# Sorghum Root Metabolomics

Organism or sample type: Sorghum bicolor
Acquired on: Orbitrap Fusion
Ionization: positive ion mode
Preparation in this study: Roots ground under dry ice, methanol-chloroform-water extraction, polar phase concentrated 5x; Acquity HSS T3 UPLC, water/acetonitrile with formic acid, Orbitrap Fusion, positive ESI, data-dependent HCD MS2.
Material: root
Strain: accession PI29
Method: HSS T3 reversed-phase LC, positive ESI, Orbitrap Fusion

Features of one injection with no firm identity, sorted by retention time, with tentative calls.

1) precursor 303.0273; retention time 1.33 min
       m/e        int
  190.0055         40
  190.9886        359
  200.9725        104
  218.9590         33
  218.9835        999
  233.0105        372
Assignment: Formula: undetermined. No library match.

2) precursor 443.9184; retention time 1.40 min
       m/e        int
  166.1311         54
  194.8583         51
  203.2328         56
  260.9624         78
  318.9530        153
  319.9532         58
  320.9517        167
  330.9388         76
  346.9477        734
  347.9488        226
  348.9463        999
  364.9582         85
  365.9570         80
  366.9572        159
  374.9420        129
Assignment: Likely inorganic or metal-containing ion. Confidence 0.80.

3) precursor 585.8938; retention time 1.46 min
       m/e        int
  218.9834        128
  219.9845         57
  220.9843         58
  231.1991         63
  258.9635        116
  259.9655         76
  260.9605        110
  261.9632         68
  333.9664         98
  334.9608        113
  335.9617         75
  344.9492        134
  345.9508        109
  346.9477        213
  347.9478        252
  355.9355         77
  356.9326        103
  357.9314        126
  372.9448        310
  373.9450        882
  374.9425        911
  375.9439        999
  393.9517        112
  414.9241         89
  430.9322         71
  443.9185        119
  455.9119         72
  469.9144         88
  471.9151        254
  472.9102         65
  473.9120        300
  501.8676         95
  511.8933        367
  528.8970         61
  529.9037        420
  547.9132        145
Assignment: Likely inorganic or metal-containing ion. Confidence 0.80.

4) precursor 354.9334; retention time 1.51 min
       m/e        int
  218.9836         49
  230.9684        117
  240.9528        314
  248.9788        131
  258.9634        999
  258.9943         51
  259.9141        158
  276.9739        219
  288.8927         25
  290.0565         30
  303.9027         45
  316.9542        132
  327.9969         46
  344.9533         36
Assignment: Likely inorganic or metal-containing ion. Confidence 0.80.

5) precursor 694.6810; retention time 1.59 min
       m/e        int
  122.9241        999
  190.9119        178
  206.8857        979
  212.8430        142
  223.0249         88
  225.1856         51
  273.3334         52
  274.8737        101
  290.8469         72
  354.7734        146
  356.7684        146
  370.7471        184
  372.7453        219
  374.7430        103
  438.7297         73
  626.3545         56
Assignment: Likely inorganic or metal-containing ion. Confidence 0.80.

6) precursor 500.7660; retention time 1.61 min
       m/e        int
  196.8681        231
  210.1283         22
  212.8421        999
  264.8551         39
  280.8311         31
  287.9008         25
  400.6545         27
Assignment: Likely inorganic or metal-containing ion. Confidence 0.65.

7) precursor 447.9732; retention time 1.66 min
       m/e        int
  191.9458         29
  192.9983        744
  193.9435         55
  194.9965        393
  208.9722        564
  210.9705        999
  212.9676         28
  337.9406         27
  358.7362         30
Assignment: Likely inorganic or metal-containing ion. Confidence 0.80.

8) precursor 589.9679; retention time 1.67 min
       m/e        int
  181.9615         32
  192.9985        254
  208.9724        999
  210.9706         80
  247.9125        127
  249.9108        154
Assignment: Likely inorganic or metal-containing ion. Confidence 0.80.
